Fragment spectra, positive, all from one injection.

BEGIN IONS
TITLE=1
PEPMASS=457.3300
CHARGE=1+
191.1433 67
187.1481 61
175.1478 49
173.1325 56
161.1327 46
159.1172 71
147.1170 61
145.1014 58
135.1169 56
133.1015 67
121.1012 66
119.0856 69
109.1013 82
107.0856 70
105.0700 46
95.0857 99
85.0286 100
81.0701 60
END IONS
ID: Tentative composition C29H45O4+. Confidence 0.79. Eluted at 4.0 min.
Annotated peaks: 81.0701: C6H9+; 85.0286: C4H5O2+; 95.0857: C7H11+; 105.0700: C8H9+; 107.0856: C8H11+; 109.1013: C8H13+; 119.0856: C9H11+; 133.1015: C10H13+; 135.1169: C10H15+; 145.1014: C11H13+; 147.1170: C11H15+; 159.1172: C12H15+; 161.1327: C12H17+; 173.1325: C13H17+; 175.1478: C13H19+; 187.1481: C14H19+; 191.1433: C13H19O+

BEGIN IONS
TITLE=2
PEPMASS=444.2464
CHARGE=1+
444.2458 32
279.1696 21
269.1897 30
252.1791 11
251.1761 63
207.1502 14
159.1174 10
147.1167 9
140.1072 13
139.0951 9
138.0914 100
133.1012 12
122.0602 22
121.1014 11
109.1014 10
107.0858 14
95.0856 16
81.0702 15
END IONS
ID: Small ions: 159.1174 C12H15+, 147.1167 C11H15+, 133.1012 C10H13+, 109.1014 C8H13+, 107.0858 C8H11+, 95.0856 C7H11+, 81.0702 C6H9+. Eluted at 4.1 min.

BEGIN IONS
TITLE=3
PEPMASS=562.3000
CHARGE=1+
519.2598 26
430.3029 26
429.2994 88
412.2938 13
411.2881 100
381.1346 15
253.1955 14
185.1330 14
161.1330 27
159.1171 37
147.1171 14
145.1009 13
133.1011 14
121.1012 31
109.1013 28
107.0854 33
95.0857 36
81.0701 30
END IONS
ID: Tentative composition C27H48NO9S+. This ion alone may not settle the call. Confidence 0.53. Eluted at 4.1 min.
Annotated peaks: 81.0701: C6H9+; 95.0857: C7H11+; 107.0854: C8H11+; 109.1013: C8H13+; 133.1011: C10H13+; 145.1009: C11H13+; 147.1171: C11H15+; 159.1171: C12H15+; 161.1330: C12H17+; 185.1330: C14H17+; 253.1955: C19H25+; 519.2598: C25H43O9S+

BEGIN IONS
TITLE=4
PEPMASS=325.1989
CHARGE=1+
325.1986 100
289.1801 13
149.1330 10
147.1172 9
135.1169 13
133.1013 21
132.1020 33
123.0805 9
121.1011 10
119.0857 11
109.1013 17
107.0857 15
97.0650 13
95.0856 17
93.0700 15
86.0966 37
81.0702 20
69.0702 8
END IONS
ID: Small ions: 149.1330 C11H17+, 147.1172 C11H15+, 135.1169 C10H15+, 133.1013 C10H13+, 119.0857 C9H11+, 109.1013 C8H13+, 107.0857 C8H11+, 95.0856 C7H11+, 93.0700 C7H9+, 86.0966 C5H12N+, 81.0702 C6H9+, 69.0702 C5H9+. Eluted at 3.9 min.

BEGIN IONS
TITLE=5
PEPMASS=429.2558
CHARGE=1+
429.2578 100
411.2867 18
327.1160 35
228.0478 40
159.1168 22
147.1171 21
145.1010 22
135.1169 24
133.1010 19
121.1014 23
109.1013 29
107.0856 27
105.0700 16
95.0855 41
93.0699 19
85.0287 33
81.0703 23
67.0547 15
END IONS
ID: Small ions: 159.1168 C12H15+, 147.1171 C11H15+, 145.1010 C11H13+, 135.1169 C10H15+, 133.1010 C10H13+, 109.1013 C8H13+, 107.0856 C8H11+, 105.0700 C8H9+, 95.0855 C7H11+, 93.0699 C7H9+, 85.0287 C4H5O2+, 81.0703 C6H9+, 67.0547 C5H7+. Eluted at 4.1 min.

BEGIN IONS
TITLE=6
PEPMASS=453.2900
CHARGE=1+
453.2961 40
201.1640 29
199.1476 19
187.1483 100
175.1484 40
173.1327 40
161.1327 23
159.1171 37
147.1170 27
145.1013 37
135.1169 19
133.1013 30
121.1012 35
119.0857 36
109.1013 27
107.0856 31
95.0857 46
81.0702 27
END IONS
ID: Small ions: 173.1327 C13H17+, 161.1327 C12H17+, 159.1171 C12H15+, 147.1170 C11H15+, 145.1013 C11H13+, 135.1169 C10H15+, 133.1013 C10H13+, 119.0857 C9H11+, 109.1013 C8H13+, 107.0856 C8H11+, 95.0857 C7H11+, 81.0702 C6H9+. Formula candidates: C31H37N2O+ (96% of fragment height). Eluted at 4.0 min.

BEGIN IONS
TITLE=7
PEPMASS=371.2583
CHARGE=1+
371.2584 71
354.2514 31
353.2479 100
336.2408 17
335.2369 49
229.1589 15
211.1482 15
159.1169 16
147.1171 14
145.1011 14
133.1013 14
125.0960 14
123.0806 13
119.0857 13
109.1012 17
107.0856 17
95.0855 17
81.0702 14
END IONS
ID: Ion C24H35O3+, likely [M+H-2H2O]+ of C24H38O5; structure open. Confidence 0.77. Eluted at 4.0 min.
Chance of each structure for C24H38O5 [M+H-2H2O]+: CC(CCC(=O)O)C1CCC2C3C(=CC(O)C12C)C1(C)CCC(O)CC1CC3O: 0.12; CC(CCC(=O)O)C1CCC2C3C(=O)C(O)C4CC(O)CCC4(C)C3CCC12C: 0.10; CC(CCC(=O)O)C1CCC2C3C(O)C=C4CC(O)CCC4(C)C3C(O)CC12C: 0.03; not listed: 0.75
Annotated peaks: 81.0702: C6H9+; 95.0855: C7H11+; 107.0856: C8H11+; 109.1012: C8H13+; 119.0857: C9H11+; 123.0806: C8H11O+; 125.0960: C8H13O+; 133.1013: C10H13+; 145.1011: C11H13+; 147.1171: C11H15+; 159.1169: C12H15+; 211.1482: C16H19+; 229.1589: C16H21O+; 335.2369: C24H31O+; 353.2479: C24H33O2+; 371.2584: C24H35O3+ precursor

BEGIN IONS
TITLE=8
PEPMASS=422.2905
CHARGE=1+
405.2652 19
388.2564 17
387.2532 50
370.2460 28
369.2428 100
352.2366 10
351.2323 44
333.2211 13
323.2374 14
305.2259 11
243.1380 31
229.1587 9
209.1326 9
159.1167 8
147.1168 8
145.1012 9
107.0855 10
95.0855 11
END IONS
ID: [M+NH4]+ of C24H36O5; a weak lead is 3a-7,12-diketo-cholanic-acid, CC(CCC(=O)O)C1CCC2C3C(=O)CC4CC(O)CCC4(C)C3CC(=O)C12C or something close to it. Confidence 0.67. Eluted at 4.1 min.
Chance of each structure for C24H36O5 [M+NH4]+: 3a-7,12-diketo-cholanic-acid, CC(CCC(=O)O)C1CCC2C3C(=O)CC4CC(O)CCC4(C)C3CC(=O)C12C: 0.45; not listed: 0.55
Annotated peaks: 95.0855: C7H11+; 107.0855: C8H11+; 145.1012: C11H13+; 147.1168: C11H15+; 159.1167: C12H15+; 209.1326: C16H17+; 229.1587: C16H21O+; 305.2259: C23H29+; 323.2374: C23H31O+; 333.2211: C24H29O+; 351.2323: C24H31O2+; 369.2428: C24H33O3+; 387.2532: C24H35O4+; 405.2652: C24H37O5+

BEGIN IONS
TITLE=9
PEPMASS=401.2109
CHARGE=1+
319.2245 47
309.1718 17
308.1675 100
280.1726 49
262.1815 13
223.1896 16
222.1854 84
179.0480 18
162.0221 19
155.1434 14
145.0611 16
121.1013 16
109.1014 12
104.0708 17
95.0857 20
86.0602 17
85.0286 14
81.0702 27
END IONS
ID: Ion C19H33N2O5S+, likely [M+H]+ of C19H32N2O5S; structure open. Class: Carboxylic acids and derivatives. Confidence 0.74. Eluted at 4.1 min.
Annotated peaks: 81.0702: C6H9+; 85.0286: C4H5O2+; 86.0602: C4H8NO+; 95.0857: C7H11+; 104.0708: C4H10NO2+; 109.1014: C8H13+; 145.0611: C5H9N2O3+; 155.1434: C10H19O+; 162.0221: C5H8NO3S+; 222.1854: C14H24NO+; 262.1815: C16H24NO2+; 280.1726: C16H26NOS+; 308.1675: C17H26NO2S+; 319.2245: C15H31N2O5+

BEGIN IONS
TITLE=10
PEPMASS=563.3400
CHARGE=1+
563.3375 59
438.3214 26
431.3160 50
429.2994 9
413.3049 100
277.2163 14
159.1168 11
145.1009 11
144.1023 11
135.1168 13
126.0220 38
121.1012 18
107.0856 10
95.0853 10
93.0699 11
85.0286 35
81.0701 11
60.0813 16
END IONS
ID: Tentative composition C27H51N2O8S+. A better scan would help confirm this. Confidence 0.69. Eluted at 4.0 min.
Chance of each structure for C27H50N2O8S [M+H]+: C[N+](C)(C)CC(CC(=O)[O-])OC(=O)CCCCCCCC=CCCCCCCCC(=O)NCCS(=O)(=O)O (in silico): 0.12; not listed: 0.88
Annotated peaks: 60.0813: C3H10N+; 81.0701: C6H9+; 85.0286: C4H5O2+; 93.0699: C7H9+; 95.0853: C7H11+; 107.0856: C8H11+; 126.0220: C2H8NO3S+; 135.1168: C10H15+; 144.1023: C7H14NO2+; 145.1009: C11H13+; 159.1168: C12H15+; 277.2163: C18H29O2+; 431.3160: C24H47O4S+; 438.3214: C25H44NO5+; 563.3375: C27H51N2O8S+ precursor

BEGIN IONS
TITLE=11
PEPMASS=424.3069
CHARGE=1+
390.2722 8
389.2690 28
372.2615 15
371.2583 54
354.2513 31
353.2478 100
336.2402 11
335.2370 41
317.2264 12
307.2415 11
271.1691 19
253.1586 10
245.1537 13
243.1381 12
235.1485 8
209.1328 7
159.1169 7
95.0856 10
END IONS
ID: [M+NH4]+ of C24H38O5; probably 3-Dehydrocholic acid, CC(CCC(=O)O)C1CCC2C3C(O)CC4CC(=O)CCC4(C)C3CC(O)C12C or a near isomer. A better scan would help confirm this. Confidence 0.82. Eluted at 4.0 min.
Chance of each structure for C24H38O5 [M+NH4]+: 3-Dehydrocholic acid, CC(CCC(=O)O)C1CCC2C3C(O)CC4CC(=O)CCC4(C)C3CC(O)C12C: 0.35; not listed: 0.65
Annotated peaks: 95.0856: C7H11+; 159.1169: C12H15+; 209.1328: C16H17+; 307.2415: C23H31+; 335.2370: C24H31O+; 353.2478: C24H33O2+; 371.2583: C24H35O3+; 389.2690: C24H37O4+

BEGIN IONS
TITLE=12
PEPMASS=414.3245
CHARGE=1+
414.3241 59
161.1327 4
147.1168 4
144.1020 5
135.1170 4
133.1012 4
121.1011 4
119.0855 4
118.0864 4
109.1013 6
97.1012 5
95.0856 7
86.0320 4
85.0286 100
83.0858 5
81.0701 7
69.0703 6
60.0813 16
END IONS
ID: Ion C23H44NO5+, likely [M+H]+ of C23H43NO5; structure open. A better scan would help confirm this. Confidence 0.72. Eluted at 4.1 min.
Annotated peaks: 60.0813: C3H10N+; 69.0703: C5H9+; 81.0701: C6H9+; 83.0858: C6H11+; 85.0286: C4H5O2+; 95.0856: C7H11+; 97.1012: C7H13+; 109.1013: C8H13+; 118.0864: C5H12NO2+; 119.0855: C9H11+; 144.1020: C7H14NO2+; 414.3241: C23H44NO5+ precursor

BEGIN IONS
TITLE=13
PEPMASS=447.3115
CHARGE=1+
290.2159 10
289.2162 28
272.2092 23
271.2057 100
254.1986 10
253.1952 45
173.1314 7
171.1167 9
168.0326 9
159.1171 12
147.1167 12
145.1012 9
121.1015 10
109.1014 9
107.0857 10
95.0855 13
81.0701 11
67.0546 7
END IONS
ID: Ion C27H43O5+, likely [M+H]+ of C27H42O5; structure open. Class: Steroids and steroid derivatives. Confidence 0.86. Eluted at 4.1 min.
Annotated peaks: 67.0546: C5H7+; 81.0701: C6H9+; 95.0855: C7H11+; 107.0857: C8H11+; 109.1014: C8H13+; 145.1012: C11H13+; 147.1167: C11H15+; 159.1171: C12H15+; 171.1167: C13H15+; 173.1314: C13H17+; 253.1952: C19H25+; 271.2057: C19H27O+; 289.2162: C19H29O2+

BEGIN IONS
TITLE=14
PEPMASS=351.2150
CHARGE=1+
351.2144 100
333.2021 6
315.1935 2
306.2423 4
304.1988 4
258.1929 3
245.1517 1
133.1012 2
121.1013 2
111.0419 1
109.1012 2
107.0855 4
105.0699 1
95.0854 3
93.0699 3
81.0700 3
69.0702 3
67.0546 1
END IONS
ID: Losses from the precursor: 2 H2O to 315.1935. Small ions: 133.1012 C10H13+, 109.1012 C8H13+, 107.0855 C8H11+, 105.0699 C8H9+, 95.0854 C7H11+, 93.0699 C7H9+, 81.0700 C6H9+, 69.0702 C5H9+, 67.0546 C5H7+. Eluted at 3.9 min.

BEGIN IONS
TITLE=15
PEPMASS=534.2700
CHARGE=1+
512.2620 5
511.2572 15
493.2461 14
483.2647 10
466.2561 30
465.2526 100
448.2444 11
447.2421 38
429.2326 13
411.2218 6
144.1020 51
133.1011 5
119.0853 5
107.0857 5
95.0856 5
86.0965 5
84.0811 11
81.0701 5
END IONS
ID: Small ions: 107.0857 C8H11+, 95.0856 C7H11+, 84.0811 C5H10N+, 81.0701 C6H9+. Eluted at 4.1 min.

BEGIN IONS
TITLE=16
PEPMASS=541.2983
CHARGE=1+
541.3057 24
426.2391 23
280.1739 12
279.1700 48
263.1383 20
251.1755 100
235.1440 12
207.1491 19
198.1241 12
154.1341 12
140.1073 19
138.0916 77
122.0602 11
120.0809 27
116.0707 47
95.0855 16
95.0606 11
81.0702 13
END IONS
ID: Ion C29H41N4O6+, likely [M+H]+ of C29H40N4O6; structure open. Confidence 0.71. Eluted at 4.1 min.
Annotated peaks: 81.0702: C6H9+; 95.0606: C5H7N2+; 95.0855: C7H11+; 116.0707: C5H10NO2+; 120.0809: C8H10N+; 122.0602: C7H8NO+; 138.0916: C8H12NO+; 140.1073: C8H14NO+; 154.1341: C8H16N3+; 198.1241: C9H16N3O2+; 207.1491: C12H19N2O+; 235.1440: C13H19N2O2+; 251.1755: C14H23N2O2+; 263.1383: C14H19N2O3+; 279.1700: C15H23N2O3+; 426.2391: C24H32N3O4+; 541.3057: C29H41N4O6+ precursor

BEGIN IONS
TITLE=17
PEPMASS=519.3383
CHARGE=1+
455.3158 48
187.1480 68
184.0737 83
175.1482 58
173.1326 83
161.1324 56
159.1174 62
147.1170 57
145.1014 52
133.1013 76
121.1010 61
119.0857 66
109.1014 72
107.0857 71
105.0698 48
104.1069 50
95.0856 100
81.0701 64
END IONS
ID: Small ions: 173.1326 C13H17+, 161.1324 C12H17+, 159.1174 C12H15+, 147.1170 C11H15+, 145.1014 C11H13+, 133.1013 C10H13+, 119.0857 C9H11+, 109.1014 C8H13+, 107.0857 C8H11+, 105.0698 C8H9+, 104.1069 C5H14NO+, 95.0856 C7H11+, 81.0701 C6H9+. Eluted at 4.1 min.

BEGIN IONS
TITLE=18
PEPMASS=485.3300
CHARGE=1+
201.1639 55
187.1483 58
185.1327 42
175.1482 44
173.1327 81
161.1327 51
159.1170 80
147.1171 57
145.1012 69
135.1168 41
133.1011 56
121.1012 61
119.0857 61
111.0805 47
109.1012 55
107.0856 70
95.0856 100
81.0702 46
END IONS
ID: Ion C30H45O5+, likely [M+H]+ of C30H44O5; structure open. Confidence 0.84. Eluted at 4.0 min.
Annotated peaks: 81.0702: C6H9+; 95.0856: C7H11+; 107.0856: C8H11+; 109.1012: C8H13+; 111.0805: C7H11O+; 119.0857: C9H11+; 133.1011: C10H13+; 135.1168: C10H15+; 145.1012: C11H13+; 147.1171: C11H15+; 159.1170: C12H15+; 161.1327: C12H17+; 173.1327: C13H17+; 175.1482: C13H19+; 185.1327: C14H17+; 187.1483: C14H19+; 201.1639: C15H21+

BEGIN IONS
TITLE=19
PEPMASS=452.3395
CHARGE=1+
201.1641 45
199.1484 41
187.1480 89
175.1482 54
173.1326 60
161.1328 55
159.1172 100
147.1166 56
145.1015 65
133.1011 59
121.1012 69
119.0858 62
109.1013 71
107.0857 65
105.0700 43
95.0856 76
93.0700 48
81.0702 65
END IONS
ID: Tentative composition C26H46NO5+. A better scan would help confirm this. Confidence 0.83. Eluted at 4.1 min.
Annotated peaks: 81.0702: C6H9+; 93.0700: C7H9+; 95.0856: C7H11+; 105.0700: C8H9+; 107.0857: C8H11+; 109.1013: C8H13+; 119.0858: C9H11+; 133.1011: C10H13+; 145.1015: C11H13+; 147.1166: C11H15+; 159.1172: C12H15+; 161.1328: C12H17+; 173.1326: C13H17+; 175.1482: C13H19+; 187.1480: C14H19+; 199.1484: C15H19+; 201.1641: C15H21+

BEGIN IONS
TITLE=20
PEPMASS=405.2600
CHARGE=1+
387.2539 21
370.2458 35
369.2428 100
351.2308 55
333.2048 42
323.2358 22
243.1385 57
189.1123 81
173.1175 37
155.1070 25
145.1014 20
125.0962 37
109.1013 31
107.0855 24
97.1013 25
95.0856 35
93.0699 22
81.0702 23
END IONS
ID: Ion C24H37O5+, likely [M+H]+ of C24H36O5; structure open. Confidence 0.81. Eluted at 4.1 min.
Chance of each structure for C24H36O5 [M+H]+: 3alpha,11-Dihydroxy-12-oxo-5beta-chol-9(11)-en-24-oic Acid, CC(CCC(=O)O)C1CCC2C3CCC4CC(O)CCC4(C)C3=C(O)C(=O)C12C: 0.09; 2beta,3beta-Dihydroxy-6-oxo-5alpha-chol-7-en-24-oic acid, CC(CCC(=O)O)C1CCC2C3=CC(=O)C4CC(O)C(O)CC4(C)C3CCC21C: 0.05; 6,7-diketolithocholic acid, CC(CCC(=O)O)C1CCC2C3C(=O)C(=O)C4CC(O)CCC4(C)C3CCC12C: 0.05; not listed: 0.81
Annotated peaks: 81.0702: C6H9+; 93.0699: C7H9+; 95.0856: C7H11+; 97.1013: C7H13+; 107.0855: C8H11+; 109.1013: C8H13+; 125.0962: C8H13O+; 145.1014: C11H13+; 155.1070: C9H15O2+; 173.1175: C9H17O3+; 189.1123: C9H17O4+; 243.1385: C16H19O2+; 323.2358: C23H31O+; 333.2048: C20H29O4+; 351.2308: C24H31O2+; 369.2428: C24H33O3+; 387.2539: C24H35O4+

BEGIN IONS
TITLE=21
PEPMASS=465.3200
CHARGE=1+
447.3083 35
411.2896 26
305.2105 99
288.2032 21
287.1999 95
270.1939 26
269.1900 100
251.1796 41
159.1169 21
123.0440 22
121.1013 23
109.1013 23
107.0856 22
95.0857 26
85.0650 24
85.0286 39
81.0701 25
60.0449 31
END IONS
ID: Ion C27H45O6+, likely [M+H]+ of C27H44O6; structure open. Confidence 0.95. Eluted at 4.1 min.
Chance of each structure for C27H44O6 [M+H]+: atroviolacegenin, CC1C2C(CC3C4CC(O)C5CC(O)C(O)CC5(C)C4CCC32C)OC12CCC(CO)CO2: 0.10; not listed: 0.90
Annotated peaks: 81.0701: C6H9+; 85.0286: C4H5O2+; 85.0650: C5H9O+; 95.0857: C7H11+; 107.0856: C8H11+; 109.1013: C8H13+; 123.0440: C7H7O2+; 159.1169: C12H15+; 251.1796: C19H23+; 287.1999: C19H27O2+; 305.2105: C19H29O3+; 411.2896: C27H39O3+; 447.3083: C27H43O5+

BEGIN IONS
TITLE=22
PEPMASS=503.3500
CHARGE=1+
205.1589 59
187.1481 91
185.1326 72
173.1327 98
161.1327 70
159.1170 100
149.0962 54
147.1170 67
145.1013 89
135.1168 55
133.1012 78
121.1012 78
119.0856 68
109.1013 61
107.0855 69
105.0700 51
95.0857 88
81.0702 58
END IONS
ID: Small ions: 173.1327 C13H17+, 161.1327 C12H17+, 159.1170 C12H15+, 147.1170 C11H15+, 145.1013 C11H13+, 135.1168 C10H15+, 133.1012 C10H13+, 119.0856 C9H11+, 109.1013 C8H13+, 107.0855 C8H11+, 105.0700 C8H9+, 95.0857 C7H11+, 81.0702 C6H9+. Formula candidates: C27H52O6P+ (100% of fragment height); C34H47O3+ (100% of fragment height). Eluted at 4.0 min.

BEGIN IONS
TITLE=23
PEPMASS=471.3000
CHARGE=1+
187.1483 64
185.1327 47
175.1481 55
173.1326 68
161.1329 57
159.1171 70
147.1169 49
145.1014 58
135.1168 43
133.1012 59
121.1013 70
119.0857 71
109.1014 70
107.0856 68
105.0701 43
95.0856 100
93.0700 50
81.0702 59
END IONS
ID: Small ions: 173.1326 C13H17+, 161.1329 C12H17+, 159.1171 C12H15+, 147.1169 C11H15+, 145.1014 C11H13+, 135.1168 C10H15+, 133.1012 C10H13+, 119.0857 C9H11+, 109.1014 C8H13+, 107.0856 C8H11+, 105.0701 C8H9+, 95.0856 C7H11+, 93.0700 C7H9+, 81.0702 C6H9+. Formula candidates: C31H39N2O2+ (100% of fragment height). Eluted at 4.1 min.

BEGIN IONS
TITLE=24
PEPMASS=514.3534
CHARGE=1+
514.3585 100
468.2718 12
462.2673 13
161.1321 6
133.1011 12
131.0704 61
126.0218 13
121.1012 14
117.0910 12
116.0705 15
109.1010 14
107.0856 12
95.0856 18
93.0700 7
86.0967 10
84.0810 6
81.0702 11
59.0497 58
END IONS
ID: Small ions: 161.1321 C12H17+, 133.1011 C10H13+, 116.0705 C5H10NO2+, 109.1010 C8H13+, 107.0856 C8H11+, 95.0856 C7H11+, 93.0700 C7H9+, 86.0967 C5H12N+, 84.0810 C5H10N+, 81.0702 C6H9+, 59.0497 C3H7O+. Formula candidates: C31H48NO5+ (85% of fragment height). Eluted at 4.0 min.

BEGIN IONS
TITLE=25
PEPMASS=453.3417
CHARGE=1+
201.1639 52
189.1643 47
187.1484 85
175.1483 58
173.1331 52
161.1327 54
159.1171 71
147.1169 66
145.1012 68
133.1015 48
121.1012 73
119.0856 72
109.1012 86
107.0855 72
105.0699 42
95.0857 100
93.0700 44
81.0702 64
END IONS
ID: Small ions: 173.1331 C13H17+, 161.1327 C12H17+, 159.1171 C12H15+, 147.1169 C11H15+, 145.1012 C11H13+, 133.1015 C10H13+, 119.0856 C9H11+, 109.1012 C8H13+, 107.0855 C8H11+, 105.0699 C8H9+, 95.0857 C7H11+, 93.0700 C7H9+, 81.0702 C6H9+. Formula candidates: C23H49O8+ (100% of fragment height). Eluted at 4.0 min.

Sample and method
Organism or sample type: Mus musculus
MS platform: Q Exactive
Preparation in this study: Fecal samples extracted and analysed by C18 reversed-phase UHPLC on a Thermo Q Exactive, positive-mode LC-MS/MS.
Sample metadata: medium: regular chow diet; method: C18 RP UHPLC, Q Exactive, positive mode; material: feces; treatment: control (no sleep disruption); time: day 4 of sleep disruption; strain: C57BL/6N; latitude and longitude as deposited: 42.06 N, 87.67 W
Project: ONR MouseStudy
